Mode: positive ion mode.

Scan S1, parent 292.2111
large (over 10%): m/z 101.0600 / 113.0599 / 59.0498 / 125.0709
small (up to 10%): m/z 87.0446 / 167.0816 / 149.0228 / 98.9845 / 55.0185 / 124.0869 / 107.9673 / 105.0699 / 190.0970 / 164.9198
Fragments with one fitting formula: 125.0709 C6H9N2O+, 124.0869 C6H10N3+, 105.0699 C8H9+, 101.0600 C5H9O2+, 87.0446 C4H7O2+, 59.0498 C3H7O+. Elutes at 12.3 min.

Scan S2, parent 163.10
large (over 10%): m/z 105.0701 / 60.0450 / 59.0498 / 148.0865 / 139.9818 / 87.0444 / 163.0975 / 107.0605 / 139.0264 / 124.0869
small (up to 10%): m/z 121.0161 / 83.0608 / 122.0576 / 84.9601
Fragments with one fitting formula: 105.0701 C8H9+, 83.0608 C4H7N2+. Elutes at 12.3 min.

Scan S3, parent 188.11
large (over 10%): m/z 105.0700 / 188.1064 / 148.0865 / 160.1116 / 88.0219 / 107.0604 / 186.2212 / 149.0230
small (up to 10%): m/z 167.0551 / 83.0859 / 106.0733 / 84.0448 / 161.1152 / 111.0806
Fragments with one fitting formula: 84.0448 C4H6NO+, 83.0859 C6H11+. Elutes at 12.3 min.

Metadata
Sample origin: Nostoc punctiforme
Acquired on: Q Exactive
Preparation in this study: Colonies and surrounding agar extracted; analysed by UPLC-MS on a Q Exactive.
Extract: colony and surrounding agar
Medium: BG11 agar (with nitrogen)
Strain: ATCC 29133 (PCC 73102)
Genotype: pks2 knockout
Title: Nostoc punctiforme ATCC 29133
